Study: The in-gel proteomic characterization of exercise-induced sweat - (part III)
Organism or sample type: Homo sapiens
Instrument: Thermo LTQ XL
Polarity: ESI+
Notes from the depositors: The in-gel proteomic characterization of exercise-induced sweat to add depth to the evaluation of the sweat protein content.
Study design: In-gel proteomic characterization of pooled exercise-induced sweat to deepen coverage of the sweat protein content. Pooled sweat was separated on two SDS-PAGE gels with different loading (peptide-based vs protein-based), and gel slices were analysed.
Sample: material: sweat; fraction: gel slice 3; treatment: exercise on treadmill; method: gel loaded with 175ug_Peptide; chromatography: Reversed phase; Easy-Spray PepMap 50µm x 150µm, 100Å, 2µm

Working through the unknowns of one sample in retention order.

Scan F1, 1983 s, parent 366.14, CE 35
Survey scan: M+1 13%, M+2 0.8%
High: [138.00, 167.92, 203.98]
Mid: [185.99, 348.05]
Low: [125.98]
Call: Best ion formula, uncertain: C14H24NO10+. The call may need more than this one scan.

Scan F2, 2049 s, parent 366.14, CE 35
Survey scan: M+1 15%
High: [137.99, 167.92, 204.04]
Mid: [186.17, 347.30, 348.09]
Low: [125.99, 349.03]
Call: Best ion formula, uncertain: C14H24NO10+. The call may need more than this one scan.

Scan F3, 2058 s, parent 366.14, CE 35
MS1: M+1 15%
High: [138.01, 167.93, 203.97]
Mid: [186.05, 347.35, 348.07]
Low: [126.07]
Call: Best ion formula, uncertain: C14H24NO10+. The call may need more than this one scan.

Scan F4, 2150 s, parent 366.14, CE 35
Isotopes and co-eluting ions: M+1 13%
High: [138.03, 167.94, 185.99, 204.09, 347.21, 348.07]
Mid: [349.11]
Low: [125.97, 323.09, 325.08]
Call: Best ion formula, uncertain: C14H24NO10+. The call may need more than this one scan.

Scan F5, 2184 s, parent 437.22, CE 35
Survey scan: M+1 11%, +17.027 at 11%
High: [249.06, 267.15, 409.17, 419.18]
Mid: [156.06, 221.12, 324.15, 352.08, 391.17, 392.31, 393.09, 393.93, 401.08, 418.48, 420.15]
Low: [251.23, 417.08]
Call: Best ion formula, uncertain: C21H34NaO8+. The call may need more than this one scan.

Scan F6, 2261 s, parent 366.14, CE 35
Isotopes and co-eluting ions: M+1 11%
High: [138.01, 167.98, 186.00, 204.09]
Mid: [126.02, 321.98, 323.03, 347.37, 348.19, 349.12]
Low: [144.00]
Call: Best ion formula, uncertain: C14H24NO10+. The call may need more than this one scan.

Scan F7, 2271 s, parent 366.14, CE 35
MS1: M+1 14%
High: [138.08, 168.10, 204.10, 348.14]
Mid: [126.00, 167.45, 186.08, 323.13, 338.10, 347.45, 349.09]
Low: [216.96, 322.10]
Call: Best ion formula, uncertain: C14H24NO10+. The call may need more than this one scan.

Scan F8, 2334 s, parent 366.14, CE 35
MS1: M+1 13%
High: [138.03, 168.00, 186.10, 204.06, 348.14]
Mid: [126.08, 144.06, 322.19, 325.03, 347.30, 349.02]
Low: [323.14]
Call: Best ion formula, uncertain: C14H24NO10+. The call may need more than this one scan.

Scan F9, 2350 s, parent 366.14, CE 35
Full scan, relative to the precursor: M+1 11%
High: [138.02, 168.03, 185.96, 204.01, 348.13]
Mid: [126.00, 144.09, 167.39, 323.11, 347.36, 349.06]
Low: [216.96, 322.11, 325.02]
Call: Best ion formula, uncertain: C14H24NO10+. The call may need more than this one scan.

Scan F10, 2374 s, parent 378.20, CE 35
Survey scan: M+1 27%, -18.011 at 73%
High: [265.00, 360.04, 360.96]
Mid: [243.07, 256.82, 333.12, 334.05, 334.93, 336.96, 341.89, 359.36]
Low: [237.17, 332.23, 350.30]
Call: Best ion formula, uncertain: C19H28N3O5+. The call may need more than this one scan.

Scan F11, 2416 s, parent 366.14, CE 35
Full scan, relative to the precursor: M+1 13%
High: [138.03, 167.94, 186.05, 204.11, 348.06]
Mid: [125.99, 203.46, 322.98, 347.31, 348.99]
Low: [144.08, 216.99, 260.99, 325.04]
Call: Best ion formula, uncertain: C14H24NO10+. The call may need more than this one scan.

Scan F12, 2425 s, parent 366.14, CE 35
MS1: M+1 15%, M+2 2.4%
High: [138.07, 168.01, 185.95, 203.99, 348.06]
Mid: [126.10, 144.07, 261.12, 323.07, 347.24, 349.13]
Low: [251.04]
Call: Best ion formula, uncertain: C14H24NO10+. The call may need more than this one scan.

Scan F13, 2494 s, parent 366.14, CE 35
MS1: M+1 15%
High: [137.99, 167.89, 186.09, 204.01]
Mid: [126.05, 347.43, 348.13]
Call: Best ion formula, uncertain: C14H24NO10+. The call may need more than this one scan.

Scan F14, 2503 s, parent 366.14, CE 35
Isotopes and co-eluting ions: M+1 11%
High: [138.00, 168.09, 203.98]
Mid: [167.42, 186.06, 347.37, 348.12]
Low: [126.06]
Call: Best ion formula, uncertain: C14H24NO10+. The call may need more than this one scan.

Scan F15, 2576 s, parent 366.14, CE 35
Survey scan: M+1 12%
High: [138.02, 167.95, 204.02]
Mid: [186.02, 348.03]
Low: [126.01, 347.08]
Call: Best ion formula, uncertain: C14H24NO10+. The call may need more than this one scan.
